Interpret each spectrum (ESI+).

{"Id": "F1", "Z": "1+", "PrecMz": 502.3745, "msms": [[81.957,4],[85.101,16,"C6H13+"],[87.044,4,"C4H7O2+"],[89.060,100],[91.903,6],[93.070,5,"C7H9+"],[121.065,60,"C8H9O+"],[133.086,67],[135.081,8,"C9H11O+"],[147.081,13,"C10H11O+"],[163.112,5,"C11H15O+"],[165.091,43,"C10H13O2+"],[177.112,22],[209.118,14,"C12H17O3+"],[247.206,24,"C17H27O+"],[291.232,39],[359.208,42,"C18H31O7+"],[485.350,23]]}
Annotation: Tentatively CCCCCCCCCc1ccc(OCCOCCOCCOCCOCCOCCO)cc1 or a related isomer (C27H48O7, [M+NH4]+). Likely class: Benzene and substituted derivatives. Confidence 0.51. Eluted at 5.6 min.
Candidates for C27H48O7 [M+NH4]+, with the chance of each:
- CCCCCCC(C)(C)c1ccc(OCCOCCOCCOCCOCCOCCO)cc1: 0.21
- CCCCCCCCCc1ccc(OCCOCCOCCOCCOCCOCCO)cc1: 0.14
- not listed: 0.65

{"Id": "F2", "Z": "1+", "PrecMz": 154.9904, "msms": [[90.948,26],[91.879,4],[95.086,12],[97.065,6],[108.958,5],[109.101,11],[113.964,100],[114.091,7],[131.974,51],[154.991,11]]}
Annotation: Probably not a sample metabolite as such: iron adduct ion, FeC4H7N2O+. Confidence 0.92. Eluted at 6.0 min.

{"Id": "F3", "Z": "1+", "PrecMz": 478.3165, "msms": [[79.055,10,"C6H7+"],[81.070,14,"C6H9+"],[85.029,54,"C4H5O2+"],[87.044,11,"C4H7O2+"],[91.054,15,"C7H7+"],[93.070,11,"C7H9+"],[95.086,15,"C7H11+"],[103.039,8,"C4H7O3+"],[105.070,14,"C8H9+"],[107.086,12,"C8H11+"],[109.101,7,"C8H13+"],[117.070,13,"C9H9+"],[119.086,18,"C9H11+"],[121.101,13,"C9H13+"],[131.086,24,"C10H11+"],[133.101,12,"C10H13+"],[135.117,8,"C10H15+"],[141.055,14,"C7H9O3+"],[143.086,7,"C11H11+"],[145.101,18,"C11H13+"],[147.117,10,"C11H15+"],[157.101,10,"C12H13+"],[159.117,15,"C12H15+"],[161.133,8,"C12H17+"],[171.117,9,"C13H15+"],[173.133,14,"C13H17+"],[175.148,9,"C13H19+"],[183.117,8,"C14H15+"],[185.132,10,"C14H17+"],[187.148,11,"C14H19+"],[201.164,21,"C15H21+"],[211.149,7,"C16H19+"],[267.212,14,"C20H27+"],[285.221,12,"C20H29O+"],[359.259,8,"C23H35O3+"],[437.303,100]]}
Annotation: Ion C27H44NO6+, likely [M+NH4]+ of C27H40O6; structure open. Likely class: Glycerolipids. Confidence 0.97. Eluted at 5.9 min.

{"Id": "F4", "Z": "1+", "PrecMz": 352.3216, "msms": [[79.055,8,"C6H7+"],[80.948,9],[81.070,55,"C6H9+"],[83.086,18,"C6H11+"],[87.977,10],[90.977,9],[93.070,17,"C7H9+"],[95.086,62,"C7H11+"],[97.065,4,"C6H9O+"],[97.101,12,"C7H13+"],[105.070,5,"C8H9+"],[107.086,11,"C8H11+"],[109.101,51,"C8H13+"],[111.080,7,"C7H11O+"],[111.117,5,"C8H15+"],[121.101,35,"C9H13+"],[123.117,16,"C9H15+"],[133.102,4,"C10H13+"],[135.117,40,"C10H15+"],[137.133,8,"C10H17+"],[147.117,6,"C11H15+"],[149.132,13,"C11H17+"],[163.148,6,"C12H19+"],[173.990,5],[203.179,5],[203.929,4],[259.241,4],[277.254,5,"C19H33O+ loss of C3H9NO"],[291.690,4],[299.274,13,"C22H35+ loss of 2 H2O + NH3"],[317.284,34,"C22H37O+ loss of H2O + NH3"],[335.295,100,"C22H39O2+ loss of NH3"],[352.321,11,"C22H42NO2+ precursor"]]}
Annotation: Tentatively the lipid FA 22:3 (C22H38O2, [M+NH4]+). Confidence 0.53. Eluted at 6.1 min.

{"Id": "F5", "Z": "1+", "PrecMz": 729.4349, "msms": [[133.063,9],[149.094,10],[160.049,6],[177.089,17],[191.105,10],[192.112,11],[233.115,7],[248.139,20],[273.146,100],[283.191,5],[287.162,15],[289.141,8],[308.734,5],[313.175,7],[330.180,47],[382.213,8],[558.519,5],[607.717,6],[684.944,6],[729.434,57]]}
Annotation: Formula candidates: C43H62NaO8+ (82% of fragment height). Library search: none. Eluted at 5.8 min.

{"Id": "F6", "Z": "1+", "PrecMz": 414.3216, "msms": [[80.948,7],[85.101,15,"C6H13+"],[87.977,7],[89.060,68],[89.903,4],[90.977,8],[93.070,11,"C7H9+"],[121.065,99,"C8H9O+"],[122.012,4],[133.086,35],[147.081,8,"C10H11O+"],[149.097,6,"C10H13O+"],[165.091,57,"C10H13O2+"],[177.113,8],[183.102,7,"C10H15O3+"],[209.117,16,"C12H17O3+"],[227.127,5,"C12H19O4+"],[247.205,6],[271.154,100,"C14H23O5+"],[288.921,4],[291.232,12],[397.295,26,"C23H41O5+ loss of NH3"],[398.201,4]]}
Annotation: Ion C23H44NO5+, likely [M+NH4]+ of C23H40O5; structure open. Confidence 0.99. Eluted at 5.7 min.
Candidates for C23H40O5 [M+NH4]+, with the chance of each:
- CCCCCCC(C)(C)c1ccc(OCCOCCOCCOCCO)cc1: 0.30
- not listed: 0.70

{"Id": "F7", "Z": "1+", "PrecMz": 689.4413, "msms": [[93.070,10,"C7H9+"],[95.049,11,"C6H7O+"],[95.086,7,"C7H11+"],[105.070,10,"C8H9+"],[109.101,100,"C8H13+"],[111.081,9,"C7H11O+"],[113.060,7,"C6H9O2+"],[119.086,14,"C9H11+"],[121.101,7,"C9H13+"],[131.086,12,"C10H11+"],[133.101,10,"C10H13+"],[135.081,10,"C9H11O+"],[137.096,10,"C9H13O+"],[143.086,6,"C11H11+"],[145.101,9,"C11H13+"],[149.097,15,"C10H13O+"],[155.085,7,"C12H11+"],[155.107,7,"C9H15O2+"],[157.101,11,"C12H13+"],[159.117,10,"C12H15+"],[161.096,11,"C11H13O+"],[163.111,6,"C11H15O+"],[171.117,9,"C13H15+"],[173.097,8,"C12H13O+"],[173.133,8,"C13H17+"],[179.107,7,"C11H15O2+"],[183.117,11,"C14H15+"],[185.132,7],[187.111,6,"C13H15O+"],[189.128,11,"C13H17O+"],[197.117,8,"C11H17O3+"],[209.132,6,"C16H17+"],[225.128,7,"C16H17O+"],[233.154,8,"C15H21O2+"],[611.414,7],[645.030,7]]}
Annotation: Ion C43H61O7+, likely [M+H]+ of C43H60O7; structure open. Likely class: Prenol lipids. Confidence 0.80. Eluted at 5.7 min.

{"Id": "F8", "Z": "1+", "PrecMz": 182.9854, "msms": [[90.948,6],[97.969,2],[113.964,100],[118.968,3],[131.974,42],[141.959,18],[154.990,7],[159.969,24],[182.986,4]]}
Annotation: Likely inorganic or metal-containing ion. Confidence 0.80. Eluted at 5.9 min.

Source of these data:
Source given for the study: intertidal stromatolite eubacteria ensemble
Instrument: Q Exactive
Preparation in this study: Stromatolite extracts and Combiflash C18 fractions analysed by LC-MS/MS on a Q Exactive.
Setting: intertidal pool
Title: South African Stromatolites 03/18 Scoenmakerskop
